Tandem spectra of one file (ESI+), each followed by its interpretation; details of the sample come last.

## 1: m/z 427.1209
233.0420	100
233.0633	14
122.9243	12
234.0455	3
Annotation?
Tentative formulas, best first: C23H23O6S+ (78% of fragment height). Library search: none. Retention time: 1.3 min.

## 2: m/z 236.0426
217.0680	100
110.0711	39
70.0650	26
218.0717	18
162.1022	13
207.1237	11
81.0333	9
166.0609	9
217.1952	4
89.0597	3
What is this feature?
Fragments with one fitting formula: 110.0711 C5H8N3+, 81.0333 C5H5O+, 70.0650 C4H8N+. No formula scored well. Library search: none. Retention time: 1.3 min.

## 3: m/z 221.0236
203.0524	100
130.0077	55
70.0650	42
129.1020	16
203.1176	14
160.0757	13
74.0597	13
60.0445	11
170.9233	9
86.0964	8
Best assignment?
Fragments with one fitting formula: 74.0597 C3H8NO+, 70.0650 C4H8N+, 60.0445 C2H6NO+. No formula scored well. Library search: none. Retention time: 1.3 min.

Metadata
Organisms in the study include: Aspergillaceae sp., Meruliaceae sp.
Acquired on: Q Exactive Plus
Sample: extract: 50/50 methanol/water; material: unwetted wood shavings
Data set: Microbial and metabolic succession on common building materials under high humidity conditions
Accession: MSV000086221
